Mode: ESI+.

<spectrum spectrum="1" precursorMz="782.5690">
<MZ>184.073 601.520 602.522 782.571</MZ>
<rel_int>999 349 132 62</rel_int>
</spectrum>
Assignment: C44H81NO8P+; most likely C44H80NO8P as [M+H]+. No structure assigned. Observed at 563 s.
Annotated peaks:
184.073 = C5H15NO4P+
601.520 = C42H67NO+•
782.571 = C44H81NO8P+ precursor

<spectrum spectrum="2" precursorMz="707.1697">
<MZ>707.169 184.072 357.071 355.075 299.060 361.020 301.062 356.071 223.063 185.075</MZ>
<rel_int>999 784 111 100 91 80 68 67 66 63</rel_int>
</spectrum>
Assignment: Reads as siloxane background ion. A better scan would help confirm this. Observed at 600 s.

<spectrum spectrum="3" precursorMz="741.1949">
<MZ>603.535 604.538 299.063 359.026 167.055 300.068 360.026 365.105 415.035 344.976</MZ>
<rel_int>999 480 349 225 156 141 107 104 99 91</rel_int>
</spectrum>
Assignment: Reads as siloxane background ion. A better scan would help confirm this. Observed at 628 s.

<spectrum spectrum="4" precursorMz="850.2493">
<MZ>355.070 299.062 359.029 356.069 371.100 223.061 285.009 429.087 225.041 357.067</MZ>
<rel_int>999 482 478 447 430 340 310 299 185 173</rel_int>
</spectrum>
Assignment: Reads as siloxane background ion. Observed at 654 s.

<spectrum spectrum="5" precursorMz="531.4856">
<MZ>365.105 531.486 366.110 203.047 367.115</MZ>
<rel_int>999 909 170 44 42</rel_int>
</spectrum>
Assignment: The ion is C32H64N2NaO2+. This ion alone may not settle the call. Much of the strong signal is not assigned to this ion. Observed at 667 s.

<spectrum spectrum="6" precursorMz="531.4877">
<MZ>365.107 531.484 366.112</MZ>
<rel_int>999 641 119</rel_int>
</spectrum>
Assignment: The ion is C32H64N2NaO2+. This ion alone may not settle the call. Much of the strong signal is not assigned to this ion. Observed at 669 s.

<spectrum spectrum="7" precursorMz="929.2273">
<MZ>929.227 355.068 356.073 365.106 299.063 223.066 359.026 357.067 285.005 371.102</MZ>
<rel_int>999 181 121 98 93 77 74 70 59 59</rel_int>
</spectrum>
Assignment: Reads as siloxane background ion. Observed at 682 s.

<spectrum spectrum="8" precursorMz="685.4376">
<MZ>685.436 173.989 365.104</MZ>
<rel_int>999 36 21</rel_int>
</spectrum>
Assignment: Best ion formula, uncertain: C42H63NaO4P+. This ion alone may not settle the call. Observed at 704 s.

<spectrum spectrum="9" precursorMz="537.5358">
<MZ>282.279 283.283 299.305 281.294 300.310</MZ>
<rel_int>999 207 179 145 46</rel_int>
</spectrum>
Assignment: Tentatively N-[2-(hexadecanoylamino)ethyl]hexadecanamide, CCCCCCCCCCCCCCCC(=O)NCCNC(=O)CCCCCCCCCCCCCCC or a related isomer (C34H68N2O2, [M+H]+). Class: Fatty Acyls. Observed at 716 s.
Chance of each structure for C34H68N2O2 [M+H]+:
N-[2-(hexadecanoylamino)ethyl]hexadecanamide, CCCCCCCCCCCCCCCC(=O)NCCNC(=O)CCCCCCCCCCCCCCC 68%
not listed 32%
Annotated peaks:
281.294 = C18H37N2+
282.279 = C18H36NO+
299.305 = C18H39N2O+

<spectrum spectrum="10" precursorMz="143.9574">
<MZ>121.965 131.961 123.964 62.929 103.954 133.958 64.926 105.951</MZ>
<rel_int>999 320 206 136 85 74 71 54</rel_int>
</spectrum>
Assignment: Reads as inorganic or metal-containing ion. Observed at 726 s.

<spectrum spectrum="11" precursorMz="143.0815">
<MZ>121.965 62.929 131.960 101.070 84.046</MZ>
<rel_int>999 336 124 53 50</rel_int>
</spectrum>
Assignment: Best ion formula, uncertain: C6H11N2O2+. Much of the strong signal is not assigned to this ion. Observed at 784 s.

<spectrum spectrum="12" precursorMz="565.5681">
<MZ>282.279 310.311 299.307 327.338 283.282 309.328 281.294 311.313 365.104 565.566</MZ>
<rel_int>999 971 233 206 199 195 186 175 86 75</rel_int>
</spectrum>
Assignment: Best ion formula, uncertain: C36H73N2O2+. This spectrum alone may not be enough to confirm it. Observed at 785 s.

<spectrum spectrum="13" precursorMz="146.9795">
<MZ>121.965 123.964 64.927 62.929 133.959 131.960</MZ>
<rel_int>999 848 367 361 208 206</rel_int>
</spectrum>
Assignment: Reads as inorganic or metal-containing ion. Observed at 787 s.

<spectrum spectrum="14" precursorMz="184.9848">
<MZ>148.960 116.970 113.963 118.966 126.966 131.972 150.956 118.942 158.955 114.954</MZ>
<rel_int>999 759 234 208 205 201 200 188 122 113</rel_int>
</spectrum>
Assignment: Reads as inorganic or metal-containing ion. Observed at 795 s.

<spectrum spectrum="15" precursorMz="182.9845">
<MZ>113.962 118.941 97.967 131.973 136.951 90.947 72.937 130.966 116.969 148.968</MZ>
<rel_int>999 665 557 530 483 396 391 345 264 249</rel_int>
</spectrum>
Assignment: Reads as inorganic or metal-containing ion. Observed at 801 s.

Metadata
Source given for the study: food metagenome
Mass spectrometer: maXis
Method: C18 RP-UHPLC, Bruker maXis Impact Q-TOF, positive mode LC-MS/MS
Extract: ethanol
Material: food and beverage
Title: Global Foodomics dataset 3500
